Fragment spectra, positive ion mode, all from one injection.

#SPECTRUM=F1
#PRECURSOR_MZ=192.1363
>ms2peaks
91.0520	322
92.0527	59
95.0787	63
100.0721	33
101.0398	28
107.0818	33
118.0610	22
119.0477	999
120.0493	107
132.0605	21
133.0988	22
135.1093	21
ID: Ranked ion formulas (unconfirmed): C12H18NO+ 0.28. Eluted at 15.6 min.

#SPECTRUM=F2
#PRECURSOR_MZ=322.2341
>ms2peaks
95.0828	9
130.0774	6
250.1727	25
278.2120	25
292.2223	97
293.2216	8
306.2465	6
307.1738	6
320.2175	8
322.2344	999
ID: Neutral losses: CH2O to 292.2223. Ranked ion formulas (unconfirmed): C19H32NO3+ 0.27. Eluted at 15.6 min.

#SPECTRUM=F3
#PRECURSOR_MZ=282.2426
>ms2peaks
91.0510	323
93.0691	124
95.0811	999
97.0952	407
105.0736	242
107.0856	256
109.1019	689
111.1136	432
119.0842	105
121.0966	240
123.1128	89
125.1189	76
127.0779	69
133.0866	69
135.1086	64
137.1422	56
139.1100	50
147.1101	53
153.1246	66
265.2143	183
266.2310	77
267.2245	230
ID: Tentative composition C17H32NO2+. Much of the strong signal is not assigned to this ion. Eluted at 15.6 min.

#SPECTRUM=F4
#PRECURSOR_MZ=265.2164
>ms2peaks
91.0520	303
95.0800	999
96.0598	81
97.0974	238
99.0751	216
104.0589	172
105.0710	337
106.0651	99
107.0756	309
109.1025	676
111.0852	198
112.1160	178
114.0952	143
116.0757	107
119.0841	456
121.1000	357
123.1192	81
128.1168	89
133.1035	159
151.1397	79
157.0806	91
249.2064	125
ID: Tentative composition C17H29O2+. Another ion of the same compound would help confirm this. Much of the strong signal is not assigned to this ion. Eluted at 15.7 min.

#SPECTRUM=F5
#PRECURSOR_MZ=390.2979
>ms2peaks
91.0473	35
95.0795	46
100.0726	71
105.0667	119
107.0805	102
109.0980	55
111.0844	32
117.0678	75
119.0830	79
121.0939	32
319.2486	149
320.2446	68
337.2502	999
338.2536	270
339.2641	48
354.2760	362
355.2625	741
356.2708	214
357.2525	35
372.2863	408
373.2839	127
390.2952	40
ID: Neutral losses: H2O to 372.2863, 2 H2O to 354.2760. Ranked ion formulas (unconfirmed): C24H40NO3+ 0.81. Under C24H40NO3+: main product ions: 372.2863 C24H38NO2+, 355.2625 C24H35O2+, 354.2760 C24H36NO+, 337.2502 C24H33O+, 117.0678 C9H9+. Eluted at 15.7 min.

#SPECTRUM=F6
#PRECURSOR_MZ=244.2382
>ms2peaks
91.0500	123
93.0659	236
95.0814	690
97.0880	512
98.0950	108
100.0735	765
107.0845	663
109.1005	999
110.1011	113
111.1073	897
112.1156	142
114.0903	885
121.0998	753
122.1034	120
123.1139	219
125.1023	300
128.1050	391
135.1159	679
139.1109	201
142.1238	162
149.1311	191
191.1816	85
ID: Low-mass fragments fit 142.1238 C8H16NO+, 98.0950 C6H12N+. Eluted at 15.7 min.

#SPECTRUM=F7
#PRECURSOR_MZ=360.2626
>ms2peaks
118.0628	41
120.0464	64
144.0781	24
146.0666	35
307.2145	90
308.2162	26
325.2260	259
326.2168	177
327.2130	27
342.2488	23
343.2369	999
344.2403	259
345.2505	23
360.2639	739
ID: Neutral losses: NH3 to 343.2369, H2O + NH3 to 325.2260. Ranked ion formulas (unconfirmed): C21H34N3O2+ 0.73; C19H35N3NaO2+ 0.12. The first would be C21H33N3O2 as [M+H]+. Under C21H34N3O2+: main product ions: 343.2369 C21H31N2O2+, 325.2260 C21H29N2O+, 307.2145 C21H27N2+, 118.0628 C8H8N+. Eluted at 15.7 min.

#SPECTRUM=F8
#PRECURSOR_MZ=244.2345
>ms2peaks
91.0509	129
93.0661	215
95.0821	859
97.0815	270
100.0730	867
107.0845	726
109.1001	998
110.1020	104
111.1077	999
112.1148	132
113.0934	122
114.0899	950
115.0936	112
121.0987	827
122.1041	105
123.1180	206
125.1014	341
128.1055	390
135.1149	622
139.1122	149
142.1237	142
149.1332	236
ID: No annotation. Eluted at 15.7 min.

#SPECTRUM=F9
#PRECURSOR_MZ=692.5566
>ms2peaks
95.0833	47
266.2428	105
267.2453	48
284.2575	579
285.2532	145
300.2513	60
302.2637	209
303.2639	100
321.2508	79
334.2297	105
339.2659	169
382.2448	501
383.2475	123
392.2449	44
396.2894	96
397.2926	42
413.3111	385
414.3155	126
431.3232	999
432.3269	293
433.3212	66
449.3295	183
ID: Tentative composition C38H79NO7P+. Estimated probability 0.60. Eluted at 15.7 min.
Fragment ions: m/z 95.0833 C7H11+ | m/z 284.2575 C17H34NO2+ | m/z 285.2532 C21H33+ | m/z 300.2513 C17H34NO3+ | m/z 303.2639 C21H35O+ | m/z 321.2508 C17H38O3P+ | m/z 431.3232 C24H48O4P+

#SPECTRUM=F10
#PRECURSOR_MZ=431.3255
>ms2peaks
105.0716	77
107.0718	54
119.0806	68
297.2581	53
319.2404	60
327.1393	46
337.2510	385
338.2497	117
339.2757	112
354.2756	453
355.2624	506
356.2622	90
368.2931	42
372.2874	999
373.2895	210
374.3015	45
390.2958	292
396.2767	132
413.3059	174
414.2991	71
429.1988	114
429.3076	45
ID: Ranked ion formulas (unconfirmed): C26H43N2O3+ 0.74. The first would be C26H42N2O3 as [M+H]+. Under C26H43N2O3+: main product ions: 414.2991 C26H40NO3+, 390.2958 C24H40NO3+, 374.3015 C24H40NO2+, 372.2874 C24H38NO2+, 368.2931 C25H38NO+, 355.2624 C24H35O2+, 354.2756 C24H36NO+, 339.2757 C23H35N2+, 338.2497 C23H32NO+, 319.2404 C24H31+, 297.2581 C22H33+, 119.0806 C4H11N2O2+. Eluted at 15.8 min.

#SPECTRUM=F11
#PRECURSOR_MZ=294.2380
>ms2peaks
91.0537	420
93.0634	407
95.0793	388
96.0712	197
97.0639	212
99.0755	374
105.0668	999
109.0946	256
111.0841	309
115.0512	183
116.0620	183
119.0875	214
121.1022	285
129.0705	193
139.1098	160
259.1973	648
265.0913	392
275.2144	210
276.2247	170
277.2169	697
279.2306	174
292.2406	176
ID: Neutral losses: H2O to 276.2247, H2O + NH3 to 259.1973. Eluted at 15.8 min.

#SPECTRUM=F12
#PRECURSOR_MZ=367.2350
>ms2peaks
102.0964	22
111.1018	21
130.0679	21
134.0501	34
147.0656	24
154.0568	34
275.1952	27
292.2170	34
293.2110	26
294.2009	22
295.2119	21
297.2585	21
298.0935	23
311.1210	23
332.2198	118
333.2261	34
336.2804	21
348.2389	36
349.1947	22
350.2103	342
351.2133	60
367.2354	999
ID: Ranked ion formulas (unconfirmed): C21H32N2NaO2+ 0.10. Eluted at 15.8 min.

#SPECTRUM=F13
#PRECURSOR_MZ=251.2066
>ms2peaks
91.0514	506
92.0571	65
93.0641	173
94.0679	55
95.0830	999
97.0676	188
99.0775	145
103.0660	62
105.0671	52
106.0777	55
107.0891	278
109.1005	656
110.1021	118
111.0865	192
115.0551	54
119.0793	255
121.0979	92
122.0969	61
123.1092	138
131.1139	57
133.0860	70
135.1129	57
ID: Low-mass fragments fit 119.0793 C4H11N2O2+. Eluted at 15.9 min.

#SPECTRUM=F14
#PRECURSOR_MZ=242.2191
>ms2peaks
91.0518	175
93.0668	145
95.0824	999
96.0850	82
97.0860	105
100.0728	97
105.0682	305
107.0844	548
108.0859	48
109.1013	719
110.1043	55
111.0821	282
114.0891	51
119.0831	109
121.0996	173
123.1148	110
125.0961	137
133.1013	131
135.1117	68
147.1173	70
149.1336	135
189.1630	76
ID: No confident match or formula. Eluted at 15.9 min.

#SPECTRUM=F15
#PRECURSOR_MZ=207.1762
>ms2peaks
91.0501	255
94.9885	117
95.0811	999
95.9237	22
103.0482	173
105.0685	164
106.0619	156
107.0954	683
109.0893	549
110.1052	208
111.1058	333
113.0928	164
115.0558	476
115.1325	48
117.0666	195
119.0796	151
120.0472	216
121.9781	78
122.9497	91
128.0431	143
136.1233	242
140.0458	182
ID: No confident match or formula. Eluted at 16.0 min.

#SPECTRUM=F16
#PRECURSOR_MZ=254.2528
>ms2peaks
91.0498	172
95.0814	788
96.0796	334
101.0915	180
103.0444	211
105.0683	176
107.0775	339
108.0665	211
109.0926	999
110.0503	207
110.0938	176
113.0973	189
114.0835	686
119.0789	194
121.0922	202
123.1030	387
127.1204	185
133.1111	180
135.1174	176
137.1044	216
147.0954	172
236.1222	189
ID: No confident match or formula. Eluted at 16.0 min.

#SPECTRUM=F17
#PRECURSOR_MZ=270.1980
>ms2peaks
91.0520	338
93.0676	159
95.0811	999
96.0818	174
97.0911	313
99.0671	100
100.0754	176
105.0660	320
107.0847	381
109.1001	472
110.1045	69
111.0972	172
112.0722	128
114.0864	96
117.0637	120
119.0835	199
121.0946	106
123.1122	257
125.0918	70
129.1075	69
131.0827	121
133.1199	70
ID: Low-mass fragments fit 133.1199 C7H17O2+. Eluted at 16.0 min.

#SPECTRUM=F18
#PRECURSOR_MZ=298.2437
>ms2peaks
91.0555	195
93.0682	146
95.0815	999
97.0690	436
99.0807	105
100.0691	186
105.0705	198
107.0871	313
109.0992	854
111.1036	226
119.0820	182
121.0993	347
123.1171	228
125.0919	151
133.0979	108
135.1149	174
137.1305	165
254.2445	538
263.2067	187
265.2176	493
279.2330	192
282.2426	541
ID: Neutral losses: H2O + NH3 to 263.2067. Eluted at 16.0 min.

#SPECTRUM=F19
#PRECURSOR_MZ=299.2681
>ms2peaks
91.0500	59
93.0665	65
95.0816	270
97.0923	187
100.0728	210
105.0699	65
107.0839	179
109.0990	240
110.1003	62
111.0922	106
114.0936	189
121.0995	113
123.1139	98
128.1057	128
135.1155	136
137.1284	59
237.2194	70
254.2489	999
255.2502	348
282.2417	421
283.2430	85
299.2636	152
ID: Neutral losses: NH3 to 282.2417. Low-mass fragments fit 111.0922 C6H11N2+. Eluted at 16.1 min.

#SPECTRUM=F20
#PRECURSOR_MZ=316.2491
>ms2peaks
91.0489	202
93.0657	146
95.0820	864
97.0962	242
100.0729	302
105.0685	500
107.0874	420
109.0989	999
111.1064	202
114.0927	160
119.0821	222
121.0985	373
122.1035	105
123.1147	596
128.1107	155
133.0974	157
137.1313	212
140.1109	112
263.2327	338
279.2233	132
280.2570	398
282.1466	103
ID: Ion formula C17H34NO4+; adduct and structure open. Much of the strong signal is not assigned to this ion. Eluted at 16.1 min.

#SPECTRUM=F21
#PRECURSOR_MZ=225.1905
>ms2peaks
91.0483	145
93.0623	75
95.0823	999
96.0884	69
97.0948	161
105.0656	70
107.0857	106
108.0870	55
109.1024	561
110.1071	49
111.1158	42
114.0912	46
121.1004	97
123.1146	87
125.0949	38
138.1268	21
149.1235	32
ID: Unknown. Eluted at 16.1 min.

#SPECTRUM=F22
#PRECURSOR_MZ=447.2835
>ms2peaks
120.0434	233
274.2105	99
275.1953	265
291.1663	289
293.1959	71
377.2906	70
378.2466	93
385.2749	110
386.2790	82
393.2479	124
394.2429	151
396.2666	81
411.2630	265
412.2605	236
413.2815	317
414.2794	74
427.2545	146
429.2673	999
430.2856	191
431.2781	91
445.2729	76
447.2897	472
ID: Neutral losses: H2O to 429.2673, 2 H2O to 411.2630, 3 H2O to 393.2479. Eluted at 16.2 min.

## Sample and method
Sample origin: Bacteria (unidentified marine isolate)
Instrument: micrOTOF-Q II
Study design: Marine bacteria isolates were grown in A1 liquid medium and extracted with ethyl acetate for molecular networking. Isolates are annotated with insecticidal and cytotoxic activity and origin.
Insecticidal activity class: C
Medium: A1 liquid medium
Extract: ethyl acetate
Material: bacterial culture extract
Method: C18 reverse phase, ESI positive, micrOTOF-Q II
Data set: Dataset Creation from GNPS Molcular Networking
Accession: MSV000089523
